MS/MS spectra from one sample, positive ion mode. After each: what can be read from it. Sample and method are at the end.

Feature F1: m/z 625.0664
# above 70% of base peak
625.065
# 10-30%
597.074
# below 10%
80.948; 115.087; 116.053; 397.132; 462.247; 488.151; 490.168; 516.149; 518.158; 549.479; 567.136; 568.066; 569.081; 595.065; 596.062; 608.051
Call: Neutral losses: CO to 597.074. By mass alone: 115.087 C5H11N2O+. Retention 334 s.

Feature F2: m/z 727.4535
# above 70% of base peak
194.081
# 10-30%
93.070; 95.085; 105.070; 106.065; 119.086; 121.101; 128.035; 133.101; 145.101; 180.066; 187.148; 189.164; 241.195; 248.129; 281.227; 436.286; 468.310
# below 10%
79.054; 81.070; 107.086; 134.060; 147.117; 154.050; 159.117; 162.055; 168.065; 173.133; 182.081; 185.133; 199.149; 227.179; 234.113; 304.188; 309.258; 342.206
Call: By mass alone: 173.133 C13H17+, 159.117 C12H15+, 147.117 C11H15+, 145.101 C11H13+, 133.101 C10H13+, 128.035 C5H6NO3+, 121.101 C9H13+, 119.086 C9H11+, 107.086 C8H11+, 106.065 C7H8N+, 105.070 C8H9+, 95.085 C7H11+, 93.070 C7H9+, 81.070 C6H9+, 79.054 C6H7+. Retention 339 s.

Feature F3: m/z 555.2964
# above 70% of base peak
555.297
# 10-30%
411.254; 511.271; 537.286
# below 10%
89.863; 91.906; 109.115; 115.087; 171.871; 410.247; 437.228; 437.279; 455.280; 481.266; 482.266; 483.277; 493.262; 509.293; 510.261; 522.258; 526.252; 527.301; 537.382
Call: Neutral losses: H2O to 537.286, CO to 527.301, CH2O2 to 509.293. By mass alone: 115.087 C5H11N2O+. Retention 339 s.

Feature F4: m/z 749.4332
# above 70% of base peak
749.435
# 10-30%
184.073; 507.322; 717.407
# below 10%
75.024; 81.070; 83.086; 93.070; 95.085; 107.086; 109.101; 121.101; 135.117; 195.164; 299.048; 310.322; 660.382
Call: Neutral losses: CH4O to 717.407. By mass alone: 135.117 C10H15+, 121.101 C9H13+, 109.101 C8H13+, 107.086 C8H11+, 95.085 C7H11+, 93.070 C7H9+, 83.086 C6H11+, 81.070 C6H9+. Retention 339 s.

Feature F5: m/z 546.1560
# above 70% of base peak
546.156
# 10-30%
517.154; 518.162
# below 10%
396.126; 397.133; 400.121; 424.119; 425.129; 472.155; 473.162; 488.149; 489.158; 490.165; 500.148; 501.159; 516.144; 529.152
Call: Formula candidates: C33H24NO7+ (98% of fragment height). Neutral losses: CO to 518.162. Retention 340 s.

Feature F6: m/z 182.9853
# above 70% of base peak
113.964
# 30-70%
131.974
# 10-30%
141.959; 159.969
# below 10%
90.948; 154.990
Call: Likely inorganic or metal-containing ion. Confidence 0.80. Retention 345 s.

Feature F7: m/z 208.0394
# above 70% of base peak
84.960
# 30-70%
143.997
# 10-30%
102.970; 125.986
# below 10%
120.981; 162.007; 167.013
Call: Likely calcium adduct ion: CaC7H10N3O2+. Confidence 0.80. Retention 348 s.

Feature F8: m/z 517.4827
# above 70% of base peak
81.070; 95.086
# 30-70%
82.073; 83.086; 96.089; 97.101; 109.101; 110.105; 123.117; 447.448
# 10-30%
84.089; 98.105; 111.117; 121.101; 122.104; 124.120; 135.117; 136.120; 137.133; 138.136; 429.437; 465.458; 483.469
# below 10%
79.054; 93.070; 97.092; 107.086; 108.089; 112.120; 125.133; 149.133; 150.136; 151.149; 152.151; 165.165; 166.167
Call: Ion formula probably C31H65O5+. Confidence 0.74. Retention 352 s.
Peak formulas, by exact mass: 165.165 C12H21+; 151.149 C11H19+; 149.133 C11H17+; 137.133 C10H17+; 135.117 C10H15+; 125.133 C9H17+; 123.117 C9H15+; 121.101 C9H13+; 111.117 C8H15+; 109.101 C8H13+; 107.086 C8H11+; 97.101 C7H13+; 95.086 C7H11+; 93.070 C7H9+; 83.086 C6H11+; 81.070 C6H9+; 79.054 C6H7+

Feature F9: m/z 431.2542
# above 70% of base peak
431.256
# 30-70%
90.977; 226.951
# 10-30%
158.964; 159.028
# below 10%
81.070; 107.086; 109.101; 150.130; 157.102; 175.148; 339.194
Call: Ion formula probably C27H36NaO3+. This ion alone may not settle the call. Much of the strong signal is not assigned to this ion. Retention 354 s.

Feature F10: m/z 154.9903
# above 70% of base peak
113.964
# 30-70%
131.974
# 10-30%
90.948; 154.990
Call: Likely iron adduct ion: FeC4H7N2O+. Confidence 0.92. Retention 355 s.

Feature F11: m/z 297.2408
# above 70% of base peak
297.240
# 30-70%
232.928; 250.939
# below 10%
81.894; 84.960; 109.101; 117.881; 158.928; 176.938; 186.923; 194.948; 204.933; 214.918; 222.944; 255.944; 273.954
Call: Likely inorganic or metal-containing ion. Confidence 0.80. Retention 356 s.

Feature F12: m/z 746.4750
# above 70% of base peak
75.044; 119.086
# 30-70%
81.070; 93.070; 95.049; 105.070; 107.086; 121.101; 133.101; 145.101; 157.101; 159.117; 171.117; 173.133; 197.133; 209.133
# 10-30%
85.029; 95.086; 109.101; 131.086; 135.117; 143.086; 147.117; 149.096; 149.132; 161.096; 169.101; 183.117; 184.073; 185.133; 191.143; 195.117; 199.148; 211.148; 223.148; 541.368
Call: By mass alone: 173.133 C13H17+, 171.117 C13H15+, 169.101 C13H13+, 159.117 C12H15+, 157.101 C12H13+, 149.132 C11H17+, 147.117 C11H15+, 145.101 C11H13+, 143.086 C11H11+, 135.117 C10H15+, 133.101 C10H13+, 131.086 C10H11+, 121.101 C9H13+, 119.086 C9H11+, 109.101 C8H13+, 107.086 C8H11+, 105.070 C8H9+, 95.086 C7H11+, 93.070 C7H9+, 85.029 C4H5O2+, 81.070 C6H9+, 75.044 C3H7O2+. Retention 358 s.

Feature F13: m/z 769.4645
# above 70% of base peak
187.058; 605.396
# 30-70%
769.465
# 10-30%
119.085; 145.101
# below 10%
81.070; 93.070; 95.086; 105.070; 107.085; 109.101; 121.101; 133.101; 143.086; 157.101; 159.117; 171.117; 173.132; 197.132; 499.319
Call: C46H66NaO8+; most likely C46H66O8 as [M+Na]+. No structure assigned. Confidence 0.88. Retention 358 s.
Peak formulas, by exact mass: 769.465 C46H66NaO8+ (precursor); 605.396 C40H54NaO3+ (loss of C6H12O5); 197.132 C15H17+; 187.058 C6H12NaO5+; 173.132 C13H17+; 171.117 C13H15+; 159.117 C12H15+; 157.101 C12H13+; 145.101 C11H13+; 143.086 C11H11+; 133.101 C10H13+; 121.101 C9H13+; 119.085 C9H11+; 109.101 C8H13+; 107.085 C8H11+; 105.070 C8H9+; 95.086 C7H11+; 93.070 C7H9+; 81.070 C6H9+

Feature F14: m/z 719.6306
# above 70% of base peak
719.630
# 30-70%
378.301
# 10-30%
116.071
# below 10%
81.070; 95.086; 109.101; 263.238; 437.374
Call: Ion formula probably C44H83N2O5+. Confidence 0.52. Retention 359 s.
Peak formulas, by exact mass: 719.630 C44H83N2O5+ (precursor); 437.374 C26H49N2O3+; 378.301 C23H40NO3+; 263.238 C18H31O+; 116.071 C5H10NO2+; 109.101 C8H13+; 95.086 C7H11+; 81.070 C6H9+

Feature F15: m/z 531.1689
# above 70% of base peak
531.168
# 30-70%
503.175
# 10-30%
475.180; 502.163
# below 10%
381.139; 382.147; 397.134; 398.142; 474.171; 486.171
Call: Neutral losses: CO to 503.175. Retention 361 s.

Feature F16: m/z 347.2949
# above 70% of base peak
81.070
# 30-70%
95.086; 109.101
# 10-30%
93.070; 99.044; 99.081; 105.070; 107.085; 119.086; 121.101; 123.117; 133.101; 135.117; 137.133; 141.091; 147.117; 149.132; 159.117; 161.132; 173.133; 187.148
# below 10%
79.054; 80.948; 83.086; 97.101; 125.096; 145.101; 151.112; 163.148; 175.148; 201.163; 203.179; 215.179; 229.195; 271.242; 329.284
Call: The ion is C23H39O2+. A better scan would help confirm this. Confidence 0.93. Retention 366 s.
Peak formulas, by exact mass: 329.284 C23H37O+ (loss of H2O); 271.242 C20H31+ (loss of C3H8O2); 229.195 C17H25+ (loss of C6H14O2); 215.179 C16H23+ (loss of C7H16O2); 203.179 C15H23+ (loss of C8H16O2); 201.163 C15H21+ (loss of C8H18O2); 187.148 C14H19+ (loss of C9H20O2); 175.148 C13H19+ (loss of C10H20O2); 173.133 C13H17+ (loss of C10H22O2); 163.148 C12H19+ (loss of C11H20O2); 161.132 C12H17+ (loss of C11H22O2); 159.117 C12H15+ (loss of C11H24O2); 151.112 C10H15O+ (loss of C13H24O); 149.132 C11H17+ (loss of C12H22O2); 147.117 C11H15+; 145.101 C11H13+; 141.091 C8H13O2+; 137.133 C10H17+; 135.117 C10H15+; 133.101 C10H13+; 125.096 C8H13O+; 123.117 C9H15+; 121.101 C9H13+; 119.086 C9H11+; 109.101 C8H13+; 107.085 C8H11+; 105.070 C8H9+; 99.081 C6H11O+; 99.044 C5H7O2+; 97.101 C7H13+; 95.086 C7H11+; 93.070 C7H9+; 83.086 C6H11+; 81.070 C6H9+; 79.054 C6H7+

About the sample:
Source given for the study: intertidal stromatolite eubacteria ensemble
Mass spectrometer: Q Exactive
Preparation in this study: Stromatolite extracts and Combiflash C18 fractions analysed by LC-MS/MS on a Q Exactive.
Material: stromatolite
Setting: intertidal pool
Flag: 3
Title: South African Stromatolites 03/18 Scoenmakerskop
